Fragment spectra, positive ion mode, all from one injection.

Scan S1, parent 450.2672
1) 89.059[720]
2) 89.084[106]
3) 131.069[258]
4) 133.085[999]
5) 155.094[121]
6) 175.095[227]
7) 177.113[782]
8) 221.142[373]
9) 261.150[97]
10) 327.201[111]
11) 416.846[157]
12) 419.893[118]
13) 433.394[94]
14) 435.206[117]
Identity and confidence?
Low-mass fragments fit 89.059 C4H9O2+. RT = 202 s

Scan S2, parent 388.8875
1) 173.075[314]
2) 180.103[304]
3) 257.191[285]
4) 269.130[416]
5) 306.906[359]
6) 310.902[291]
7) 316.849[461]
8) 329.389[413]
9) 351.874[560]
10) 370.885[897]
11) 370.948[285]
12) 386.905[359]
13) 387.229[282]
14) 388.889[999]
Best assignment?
No confident match or formula. RT = 261 s

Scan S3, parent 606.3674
1) 89.096[256] (C5H13O+)
2) 103.075[999] (C5H11O2+)
3) 134.090[279]
4) 147.102[759] (C7H15O3+)
5) 188.101[269]
6) 196.118[303] (C7H18NO5+)
7) 271.155[297] (C14H23O5+)
8) 284.098[245] (C9H18NO9+)
9) 355.233[258] (C16H35O8+)
10) 374.227[258]
11) 485.902[253]
12) 589.111[308]
13) 601.287[282]
14) 604.428[240]
What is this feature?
Ion formula probably C26H56NO14+. The call may need more than this one scan. RT = 263 s

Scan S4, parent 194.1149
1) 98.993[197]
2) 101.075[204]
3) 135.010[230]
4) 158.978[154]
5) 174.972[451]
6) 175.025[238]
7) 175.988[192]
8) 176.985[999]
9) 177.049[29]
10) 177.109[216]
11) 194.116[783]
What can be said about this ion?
Likely inorganic or metal-containing ion. A better scan would help confirm this. RT = 257 s

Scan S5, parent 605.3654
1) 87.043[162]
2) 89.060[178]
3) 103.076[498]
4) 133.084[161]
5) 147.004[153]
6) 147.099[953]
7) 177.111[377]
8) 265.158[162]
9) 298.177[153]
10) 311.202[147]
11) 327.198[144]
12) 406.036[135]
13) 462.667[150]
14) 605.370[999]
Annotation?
Low-mass fragments fit 89.060 C4H9O2+, 87.043 C4H7O2+. RT = 193 s

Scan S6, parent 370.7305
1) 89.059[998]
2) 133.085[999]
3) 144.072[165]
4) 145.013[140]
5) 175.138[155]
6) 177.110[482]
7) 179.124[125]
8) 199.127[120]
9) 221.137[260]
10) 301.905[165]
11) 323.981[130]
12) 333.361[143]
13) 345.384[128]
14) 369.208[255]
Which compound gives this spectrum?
Low-mass fragments fit 89.059 C4H9O2+. RT = 190 s

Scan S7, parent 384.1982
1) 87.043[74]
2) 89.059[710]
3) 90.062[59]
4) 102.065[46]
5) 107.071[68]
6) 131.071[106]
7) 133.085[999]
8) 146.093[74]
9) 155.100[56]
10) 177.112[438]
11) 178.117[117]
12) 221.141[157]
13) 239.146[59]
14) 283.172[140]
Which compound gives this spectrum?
Low-mass fragments fit 89.059 C4H9O2+, 87.043 C4H7O2+. RT = 191 s

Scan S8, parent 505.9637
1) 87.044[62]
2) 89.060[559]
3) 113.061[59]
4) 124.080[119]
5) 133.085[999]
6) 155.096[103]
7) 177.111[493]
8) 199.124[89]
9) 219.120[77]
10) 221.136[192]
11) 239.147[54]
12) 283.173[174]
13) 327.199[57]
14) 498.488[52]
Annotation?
Low-mass fragments fit 89.060 C4H9O2+, 87.044 C4H7O2+. RT = 227 s

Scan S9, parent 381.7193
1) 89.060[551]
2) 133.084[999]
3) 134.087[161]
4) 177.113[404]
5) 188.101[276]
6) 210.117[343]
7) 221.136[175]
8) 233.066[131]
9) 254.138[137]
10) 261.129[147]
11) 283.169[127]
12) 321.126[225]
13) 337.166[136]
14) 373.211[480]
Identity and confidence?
Low-mass fragments fit 89.060 C4H9O2+. RT = 189 s

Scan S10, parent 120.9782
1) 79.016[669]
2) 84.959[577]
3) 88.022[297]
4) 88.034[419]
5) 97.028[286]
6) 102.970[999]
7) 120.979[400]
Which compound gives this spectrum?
Likely inorganic or metal-containing ion. A better scan would help confirm this. RT = 298 s

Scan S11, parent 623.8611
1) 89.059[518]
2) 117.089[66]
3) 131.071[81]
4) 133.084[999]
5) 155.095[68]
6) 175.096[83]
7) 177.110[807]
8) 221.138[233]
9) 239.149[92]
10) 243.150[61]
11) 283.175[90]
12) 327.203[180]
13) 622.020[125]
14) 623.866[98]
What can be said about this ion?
Low-mass fragments fit 89.059 C4H9O2+. RT = 218 s

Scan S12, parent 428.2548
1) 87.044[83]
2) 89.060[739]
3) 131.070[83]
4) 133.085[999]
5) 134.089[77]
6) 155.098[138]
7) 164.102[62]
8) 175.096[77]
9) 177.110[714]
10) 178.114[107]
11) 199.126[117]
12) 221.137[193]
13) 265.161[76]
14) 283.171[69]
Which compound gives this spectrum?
Low-mass fragments fit 89.060 C4H9O2+, 87.044 C4H7O2+. RT = 198 s

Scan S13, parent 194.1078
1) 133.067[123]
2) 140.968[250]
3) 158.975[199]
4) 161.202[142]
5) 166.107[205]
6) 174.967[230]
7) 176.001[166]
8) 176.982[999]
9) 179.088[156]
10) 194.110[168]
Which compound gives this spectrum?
Likely inorganic or metal-containing ion. A better scan would help confirm this. RT = 250 s

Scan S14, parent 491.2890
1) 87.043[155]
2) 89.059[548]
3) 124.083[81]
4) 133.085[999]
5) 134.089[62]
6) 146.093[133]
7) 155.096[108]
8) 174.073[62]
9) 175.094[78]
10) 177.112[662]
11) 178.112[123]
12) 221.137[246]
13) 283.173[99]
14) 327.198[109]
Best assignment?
Low-mass fragments fit 89.059 C4H9O2+, 87.043 C4H7O2+. RT = 226 s

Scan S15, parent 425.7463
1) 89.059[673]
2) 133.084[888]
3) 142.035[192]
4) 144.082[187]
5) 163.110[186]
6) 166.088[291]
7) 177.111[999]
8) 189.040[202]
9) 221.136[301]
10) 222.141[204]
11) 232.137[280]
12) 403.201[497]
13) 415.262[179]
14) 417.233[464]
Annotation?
Low-mass fragments fit 89.059 C4H9O2+. RT = 197 s

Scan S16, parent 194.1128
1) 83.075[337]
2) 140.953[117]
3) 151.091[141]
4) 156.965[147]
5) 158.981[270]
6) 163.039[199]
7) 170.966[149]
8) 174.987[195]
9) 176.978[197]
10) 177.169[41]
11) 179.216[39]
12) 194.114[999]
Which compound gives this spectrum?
Likely inorganic or metal-containing ion. A better scan would help confirm this. RT = 285 s

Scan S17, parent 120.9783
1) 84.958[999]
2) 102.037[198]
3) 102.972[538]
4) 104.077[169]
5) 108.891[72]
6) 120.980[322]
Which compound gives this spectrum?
Likely inorganic or metal-containing ion. A better scan would help confirm this. RT = 243 s

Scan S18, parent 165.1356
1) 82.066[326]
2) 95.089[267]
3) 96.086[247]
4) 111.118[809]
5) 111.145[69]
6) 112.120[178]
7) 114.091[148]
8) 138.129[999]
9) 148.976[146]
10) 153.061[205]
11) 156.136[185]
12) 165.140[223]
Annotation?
Low-mass fragments fit 111.118 C8H15+. RT = 255 s

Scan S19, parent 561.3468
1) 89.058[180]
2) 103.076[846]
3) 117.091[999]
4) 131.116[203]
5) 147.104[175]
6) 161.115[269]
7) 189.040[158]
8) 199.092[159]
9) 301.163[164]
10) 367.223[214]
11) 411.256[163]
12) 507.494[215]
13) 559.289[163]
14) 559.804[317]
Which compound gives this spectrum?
Composition C25H53O13+; not identified further. A better scan would help confirm this. RT = 292 s

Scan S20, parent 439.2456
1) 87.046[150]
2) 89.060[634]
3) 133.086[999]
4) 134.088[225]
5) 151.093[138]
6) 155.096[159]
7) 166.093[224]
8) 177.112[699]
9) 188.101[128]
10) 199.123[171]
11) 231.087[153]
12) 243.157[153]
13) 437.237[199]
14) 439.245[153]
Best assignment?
Low-mass fragments fit 89.060 C4H9O2+, 87.046 C4H7O2+. RT = 199 s

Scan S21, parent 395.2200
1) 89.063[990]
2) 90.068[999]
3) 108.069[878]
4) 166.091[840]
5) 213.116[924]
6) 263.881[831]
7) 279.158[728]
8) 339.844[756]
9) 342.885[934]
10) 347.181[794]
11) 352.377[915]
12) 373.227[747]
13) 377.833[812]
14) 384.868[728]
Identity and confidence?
Ion formula probably C21H27N6O2+. A better scan would help confirm this. Some main peaks are unassigned, so the spectrum may be mixed. RT = 194 s

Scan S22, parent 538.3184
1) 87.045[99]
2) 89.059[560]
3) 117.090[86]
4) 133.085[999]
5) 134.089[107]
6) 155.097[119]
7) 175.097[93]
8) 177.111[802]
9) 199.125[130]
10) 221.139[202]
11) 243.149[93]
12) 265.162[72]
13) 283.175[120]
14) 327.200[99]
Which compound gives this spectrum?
Low-mass fragments fit 89.059 C4H9O2+, 87.045 C4H7O2+. RT = 210 s

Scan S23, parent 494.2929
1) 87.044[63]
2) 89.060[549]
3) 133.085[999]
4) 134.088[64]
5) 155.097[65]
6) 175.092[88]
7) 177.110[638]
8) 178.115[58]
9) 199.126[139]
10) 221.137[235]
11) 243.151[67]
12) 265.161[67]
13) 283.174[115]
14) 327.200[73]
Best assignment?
Low-mass fragments fit 89.060 C4H9O2+, 87.044 C4H7O2+. RT = 206 s

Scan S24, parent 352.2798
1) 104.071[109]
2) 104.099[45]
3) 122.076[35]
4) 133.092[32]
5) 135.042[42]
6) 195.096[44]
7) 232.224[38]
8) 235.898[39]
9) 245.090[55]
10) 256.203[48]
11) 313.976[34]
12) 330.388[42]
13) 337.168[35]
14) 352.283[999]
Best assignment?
Ion formula probably C19H39NNaO3+. This ion alone may not settle the call. RT = 308 s

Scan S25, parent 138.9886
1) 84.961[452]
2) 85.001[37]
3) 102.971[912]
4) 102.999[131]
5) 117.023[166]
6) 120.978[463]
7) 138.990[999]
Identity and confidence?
Likely inorganic or metal-containing ion. A better scan would help confirm this. RT = 249 s

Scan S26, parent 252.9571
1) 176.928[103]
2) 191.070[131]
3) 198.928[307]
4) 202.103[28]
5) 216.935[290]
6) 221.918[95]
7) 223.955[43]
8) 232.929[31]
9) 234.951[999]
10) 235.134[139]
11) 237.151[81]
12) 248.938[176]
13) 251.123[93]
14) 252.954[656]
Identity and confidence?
Likely inorganic or metal-containing ion. A better scan would help confirm this. RT = 259 s

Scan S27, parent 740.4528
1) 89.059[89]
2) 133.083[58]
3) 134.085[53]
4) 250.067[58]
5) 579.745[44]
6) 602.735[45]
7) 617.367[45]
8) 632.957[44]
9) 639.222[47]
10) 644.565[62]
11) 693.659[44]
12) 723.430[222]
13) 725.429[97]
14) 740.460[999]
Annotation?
Losses from the precursor: NH3 to 723.430. Low-mass fragments fit 89.059 C4H9O2+. RT = 189 s

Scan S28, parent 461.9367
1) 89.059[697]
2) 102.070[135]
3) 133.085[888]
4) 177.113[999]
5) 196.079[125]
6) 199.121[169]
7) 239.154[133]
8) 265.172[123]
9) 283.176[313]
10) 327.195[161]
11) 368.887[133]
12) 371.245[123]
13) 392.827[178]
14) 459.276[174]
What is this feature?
Low-mass fragments fit 89.059 C4H9O2+. RT = 224 s

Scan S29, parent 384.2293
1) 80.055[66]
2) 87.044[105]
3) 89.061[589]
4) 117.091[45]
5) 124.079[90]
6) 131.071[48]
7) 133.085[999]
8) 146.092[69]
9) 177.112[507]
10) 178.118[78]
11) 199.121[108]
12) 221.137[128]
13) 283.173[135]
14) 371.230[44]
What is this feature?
Low-mass fragments fit 89.061 C4H9O2+, 87.044 C4H7O2+. RT = 192 s

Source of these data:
Species: Homo sapiens
Mass spectrometer: maXis
Study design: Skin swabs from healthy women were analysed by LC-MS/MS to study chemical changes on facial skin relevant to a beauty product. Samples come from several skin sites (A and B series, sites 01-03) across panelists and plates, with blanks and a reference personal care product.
Sample: clinical group: healthy; extract: ethanol-water 1:1; material: facial skin swab; method: C18 reverse phase, ESI positive, maXis
Title: Shiseido skin samples
